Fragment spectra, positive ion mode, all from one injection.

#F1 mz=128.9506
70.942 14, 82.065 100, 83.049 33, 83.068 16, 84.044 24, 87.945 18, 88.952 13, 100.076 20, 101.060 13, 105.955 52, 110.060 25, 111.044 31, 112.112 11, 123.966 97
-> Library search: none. No confident formula. Eluted at 451 s.

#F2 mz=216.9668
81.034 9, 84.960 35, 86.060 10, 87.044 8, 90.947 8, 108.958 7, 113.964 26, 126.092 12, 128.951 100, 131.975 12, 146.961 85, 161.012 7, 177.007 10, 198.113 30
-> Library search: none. No confident formula. Eluted at 79 s.

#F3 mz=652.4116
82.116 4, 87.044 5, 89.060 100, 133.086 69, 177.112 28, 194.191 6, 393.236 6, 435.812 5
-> [M+NH4]+ of C28H58O15, probably HO-PEG14-OH, OCCOCCOCCOCCOCCOCCOCCOCCOCCOCCOCCOCCOCCOCCO. (p = 0.85). Eluted at 511 s.
Peak formulas, by exact mass: m/z 194.191 C13H24N+; m/z 177.112 C8H17O4+; m/z 133.086 C6H13O3+; m/z 89.060 C4H9O2+; m/z 87.044 C4H7O2+
Possible structures for C28H58O15 [M+NH4]+ (probability): HO-PEG14-OH, OCCOCCOCCOCCOCCOCCOCCOCCOCCOCCOCCOCCOCCOCCO: 85%; other: 15%

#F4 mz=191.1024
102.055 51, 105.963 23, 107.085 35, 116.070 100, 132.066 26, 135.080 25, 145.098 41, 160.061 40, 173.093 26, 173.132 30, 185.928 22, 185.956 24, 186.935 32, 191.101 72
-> Ion C7H15N2O4+, likely [M+H]+ of C7H14N2O4; structure open. Class: Carboxylic acids and derivatives. (p = 0.80). Eluted at 67 s.
Peak formulas, by exact mass: m/z 191.101 precursor; m/z 173.093 C7H13N2O3+; m/z 160.061 C6H10NO4+; m/z 145.098 C6H13N2O2+; m/z 132.066 C5H10NO3+; m/z 116.070 C5H10NO2+; m/z 102.055 C4H8NO2+

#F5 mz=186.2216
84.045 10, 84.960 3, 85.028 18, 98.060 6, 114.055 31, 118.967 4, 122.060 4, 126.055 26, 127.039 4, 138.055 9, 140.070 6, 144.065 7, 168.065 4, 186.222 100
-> Ion formula probably C12H28N+. This spectrum alone may not be enough to confirm it. Eluted at 550 s.

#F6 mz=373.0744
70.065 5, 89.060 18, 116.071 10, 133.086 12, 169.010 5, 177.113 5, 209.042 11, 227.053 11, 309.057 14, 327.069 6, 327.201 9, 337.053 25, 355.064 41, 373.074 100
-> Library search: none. No confident formula. Losses from the precursor: H2O to 355.064, 2 H2O to 337.053, CH2O2 to 327.069, CH2O2 + H2O to 309.057. Small ions: 133.086 C6H13O3+, 116.071 C5H10NO2+, 89.060 C4H9O2+, 70.065 C4H8N+. Possible markers: 133.086 (polyethylene glycol unit), 89.060 (polyethylene glycol unit). Eluted at 479 s.

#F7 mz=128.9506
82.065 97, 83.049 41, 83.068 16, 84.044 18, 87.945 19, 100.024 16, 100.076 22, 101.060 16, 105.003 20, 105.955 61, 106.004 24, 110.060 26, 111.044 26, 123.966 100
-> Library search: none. No confident formula. Eluted at 347 s.

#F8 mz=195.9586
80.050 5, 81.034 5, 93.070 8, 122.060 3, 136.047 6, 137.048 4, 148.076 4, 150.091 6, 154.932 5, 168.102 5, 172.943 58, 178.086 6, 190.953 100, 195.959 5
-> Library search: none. No confident formula. Eluted at 137 s.

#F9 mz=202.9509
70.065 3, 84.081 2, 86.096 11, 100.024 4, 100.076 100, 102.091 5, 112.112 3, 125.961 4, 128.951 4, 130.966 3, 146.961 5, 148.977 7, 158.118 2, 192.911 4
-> Reads as inorganic or metal-containing ion. A better scan would help confirm this. (p = 0.78). Eluted at 72 s.

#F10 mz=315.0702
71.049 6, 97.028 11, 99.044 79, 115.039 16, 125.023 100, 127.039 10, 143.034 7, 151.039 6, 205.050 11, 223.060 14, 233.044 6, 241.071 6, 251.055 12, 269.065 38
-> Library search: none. Candidate ion formulas, none certain: C13H15O9+ 0.80. If C13H15O9+: assigned ions: 269.065 C12H13O7+, 251.055 C12H11O6+, 241.071 C11H13O6+, 233.044 C12H9O5+, 223.060 C11H11O5+, 205.050 C11H9O4+, 151.039 C8H7O3+, 143.034 C6H7O4+, 127.039 C6H7O3+, 125.023 C6H5O3+, 115.039 C5H7O3+, 99.044 C5H7O2+, 97.028 C5H5O2+, 71.049 C4H7O+. Losses from the precursor: CH2O2 to 269.065, CH2O2 + H2O to 251.055. Eluted at 488 s.

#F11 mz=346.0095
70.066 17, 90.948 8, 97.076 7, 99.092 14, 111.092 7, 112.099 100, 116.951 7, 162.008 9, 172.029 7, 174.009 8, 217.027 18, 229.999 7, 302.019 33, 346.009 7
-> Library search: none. No confident formula. Losses from the precursor: CO2 to 302.019. Small ions: 111.092 C6H11N2+, 99.092 C5H11N2+, 97.076 C5H9N2+, 70.066 C4H8N+. Possible markers: 70.066 (proline immonium). Eluted at 556 s.

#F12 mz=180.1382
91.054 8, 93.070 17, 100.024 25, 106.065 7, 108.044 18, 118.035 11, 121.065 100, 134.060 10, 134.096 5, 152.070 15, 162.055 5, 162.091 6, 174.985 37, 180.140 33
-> Ion formula probably C11H18NO+. This spectrum alone may not be enough to confirm it. (p = 0.78). Eluted at 431 s.
Peak formulas, by exact mass: m/z 180.140 precursor; m/z 134.096 C9H12N+; m/z 121.065 C8H9O+; m/z 108.044 C6H6NO+; m/z 106.065 C7H8N+; m/z 93.070 C7H9+; m/z 91.054 C7H7+

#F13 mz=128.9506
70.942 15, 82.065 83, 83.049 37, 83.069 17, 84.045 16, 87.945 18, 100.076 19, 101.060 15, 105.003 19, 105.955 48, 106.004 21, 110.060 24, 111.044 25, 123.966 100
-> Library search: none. No confident formula. Eluted at 375 s.

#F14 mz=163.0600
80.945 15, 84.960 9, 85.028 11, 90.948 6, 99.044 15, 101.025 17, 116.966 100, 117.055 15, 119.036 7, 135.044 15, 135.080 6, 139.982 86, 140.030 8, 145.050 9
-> Ion formula probably C6H11O5+. Some main peaks are unassigned, so the spectrum may be mixed. Eluted at 47 s.

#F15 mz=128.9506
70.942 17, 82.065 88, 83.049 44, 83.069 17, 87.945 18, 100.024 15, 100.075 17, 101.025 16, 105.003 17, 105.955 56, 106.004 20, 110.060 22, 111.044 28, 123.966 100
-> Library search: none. No confident formula. Eluted at 310 s.

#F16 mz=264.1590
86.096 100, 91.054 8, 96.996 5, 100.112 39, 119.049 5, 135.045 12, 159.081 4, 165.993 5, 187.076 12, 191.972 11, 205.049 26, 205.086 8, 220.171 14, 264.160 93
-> Ion formula probably C15H22NO3+. (p = 0.60). Eluted at 76 s.
Peak formulas, by exact mass: m/z 264.160 precursor; m/z 205.086 C12H13O3+; m/z 187.076 C12H11O2+; m/z 135.045 C8H7O2+; m/z 119.049 C8H7O+; m/z 100.112 C6H14N+; m/z 91.054 C7H7+; m/z 86.096 C5H12N+

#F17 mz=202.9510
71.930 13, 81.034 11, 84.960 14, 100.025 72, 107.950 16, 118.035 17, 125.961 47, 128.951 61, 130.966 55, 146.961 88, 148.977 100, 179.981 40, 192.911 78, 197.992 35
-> Reads as inorganic or metal-containing ion. (p = 0.80). Eluted at 226 s.

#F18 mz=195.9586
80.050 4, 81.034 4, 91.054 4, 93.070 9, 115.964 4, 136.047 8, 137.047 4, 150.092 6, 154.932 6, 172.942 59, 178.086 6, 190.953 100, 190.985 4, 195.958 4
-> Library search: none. No confident formula. Eluted at 205 s.

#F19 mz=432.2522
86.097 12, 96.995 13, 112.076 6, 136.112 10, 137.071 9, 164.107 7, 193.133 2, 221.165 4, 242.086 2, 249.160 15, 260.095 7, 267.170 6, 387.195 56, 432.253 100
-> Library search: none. Candidate ion formulas, none certain: C20H38N3O5S+ 0.23. Losses from the precursor: C2H7N to 387.195. Small ions: 164.107 C10H14NO+, 137.071 C7H9N2O+, 136.112 C9H14N+, 112.076 C6H10NO+, 86.097 C5H12N+. Possible markers: 86.097 (leucine or isoleucine immonium). Eluted at 465 s.

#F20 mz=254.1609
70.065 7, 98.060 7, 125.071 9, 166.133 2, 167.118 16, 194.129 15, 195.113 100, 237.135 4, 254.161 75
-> [M+H]+ of C11H19N5O2; a weak lead is Verpacamide A, NC(N)=NCCCC1NC(=O)C2CCCN2C1=O or something close to it. Class: Carboxylic acids and derivatives. (p = 0.60). Eluted at 74 s.
Peak formulas, by exact mass: m/z 254.161 precursor; m/z 195.113 C10H15N2O2+; m/z 194.129 C10H16N3O+; m/z 167.118 C9H15N2O+; m/z 125.071 C6H9N2O+; m/z 98.060 C5H8NO+; m/z 70.065 C4H8N+
Possible structures for C11H19N5O2 [M+H]+ (probability): Verpacamide A, NC(N)=NCCCC1NC(=O)C2CCCN2C1=O: 60%; other: 40%

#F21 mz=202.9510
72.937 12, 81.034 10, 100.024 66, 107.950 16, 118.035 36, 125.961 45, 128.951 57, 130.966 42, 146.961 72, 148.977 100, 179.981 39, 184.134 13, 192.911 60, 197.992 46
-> Reads as inorganic or metal-containing ion. (p = 0.80). Eluted at 289 s.

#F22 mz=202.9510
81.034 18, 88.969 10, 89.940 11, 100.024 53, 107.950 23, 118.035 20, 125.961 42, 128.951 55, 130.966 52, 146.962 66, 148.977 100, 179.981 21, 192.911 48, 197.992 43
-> Reads as inorganic or metal-containing ion. (p = 0.80). Eluted at 141 s.

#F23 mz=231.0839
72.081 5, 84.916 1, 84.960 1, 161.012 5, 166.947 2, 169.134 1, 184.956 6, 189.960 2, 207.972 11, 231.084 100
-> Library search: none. No confident formula. Small ions: 72.081 C4H10N+. Eluted at 456 s.

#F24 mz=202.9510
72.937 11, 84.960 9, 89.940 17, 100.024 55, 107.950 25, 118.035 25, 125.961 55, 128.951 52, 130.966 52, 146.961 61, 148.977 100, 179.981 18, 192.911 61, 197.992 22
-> Reads as inorganic or metal-containing ion. (p = 0.80). Eluted at 94 s.

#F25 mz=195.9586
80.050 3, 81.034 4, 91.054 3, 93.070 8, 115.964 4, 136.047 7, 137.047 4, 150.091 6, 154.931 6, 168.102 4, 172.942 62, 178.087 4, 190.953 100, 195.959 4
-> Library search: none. No confident formula. Eluted at 339 s.

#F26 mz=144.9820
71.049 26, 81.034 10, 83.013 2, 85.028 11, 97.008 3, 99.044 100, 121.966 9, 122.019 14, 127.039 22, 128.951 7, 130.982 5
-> Reads as inorganic or metal-containing ion. A better scan would help confirm this. (p = 0.71). Eluted at 86 s.

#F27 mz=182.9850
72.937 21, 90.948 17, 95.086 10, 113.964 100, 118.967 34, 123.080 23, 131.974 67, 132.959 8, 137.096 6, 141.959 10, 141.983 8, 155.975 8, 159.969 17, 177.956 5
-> Reads as inorganic or metal-containing ion. (p = 0.80). Eluted at 632 s.

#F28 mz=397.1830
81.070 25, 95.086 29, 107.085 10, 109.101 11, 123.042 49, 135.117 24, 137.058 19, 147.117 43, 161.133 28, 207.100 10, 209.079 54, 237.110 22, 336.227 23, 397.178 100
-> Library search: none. Candidate ion formulas, none certain: C18H30NaO8+ 0.26. Small ions: 161.133 C12H17+, 147.117 C11H15+, 135.117 C10H15+, 109.101 C8H13+, 107.085 C8H11+, 95.086 C7H11+, 81.070 C6H9+. Eluted at 578 s.

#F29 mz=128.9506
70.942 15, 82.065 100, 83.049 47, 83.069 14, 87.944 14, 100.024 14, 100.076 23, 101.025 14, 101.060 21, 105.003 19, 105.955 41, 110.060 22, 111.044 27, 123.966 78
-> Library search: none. No confident formula. Eluted at 175 s.

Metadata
Mass spectrometer: Q Exactive
Run type: blank
Method: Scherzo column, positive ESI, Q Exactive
Study: Tomato Endophyte Positive Mode
MassIVE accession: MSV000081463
